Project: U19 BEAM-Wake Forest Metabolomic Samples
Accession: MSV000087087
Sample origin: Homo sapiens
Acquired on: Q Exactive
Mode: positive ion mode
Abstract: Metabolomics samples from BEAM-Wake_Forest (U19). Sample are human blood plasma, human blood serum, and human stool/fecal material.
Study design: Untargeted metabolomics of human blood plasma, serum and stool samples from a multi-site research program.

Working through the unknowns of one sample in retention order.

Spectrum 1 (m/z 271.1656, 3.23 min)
55.055 9 C4H7+
72.081 100 C4H10N+ (loss of C9H13NO4)
73.084 13
84.045 16 C4H6NO+ (loss of C9H17NO3)
95.086 9 C7H11+ (loss of C6H12N2O4)
107.086 9 C8H11+ (loss of C5H12N2O4)
123.081 18 C8H11O+ (loss of C5H12N2O3)
125.096 10 C8H13O+ (loss of C5H10N2O3)
129.066 21 C5H9N2O2+ (loss of C8H14O2)
130.050 97 C5H8NO3+ (loss of C8H15NO)
142.123 11 C8H16NO+ (loss of C5H7NO3)
147.077 17 C5H11N2O3+ (loss of C8H12O)
175.113 10 C12H15O+ (loss of CH8N2O3)
181.065 72
182.069 29
205.082 30
225.091 10
253.144 9
What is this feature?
Tentatively the lipid FA 8:1 amide of glutamine (C13H22N2O4, [M+H]+).

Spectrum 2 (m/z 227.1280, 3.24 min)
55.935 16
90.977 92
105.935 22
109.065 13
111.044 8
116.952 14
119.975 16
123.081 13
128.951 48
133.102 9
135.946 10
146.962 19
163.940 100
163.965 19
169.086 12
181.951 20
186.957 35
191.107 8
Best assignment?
Composition C12H19O4+; not identified further. This scan alone may not settle the call. Some main peaks are unassigned, so the spectrum may be mixed.

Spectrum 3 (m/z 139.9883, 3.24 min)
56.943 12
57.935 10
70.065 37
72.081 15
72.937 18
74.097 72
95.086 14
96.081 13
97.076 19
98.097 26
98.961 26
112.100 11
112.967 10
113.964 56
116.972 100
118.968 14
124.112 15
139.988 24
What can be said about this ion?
Likely inorganic or metal-containing ion.
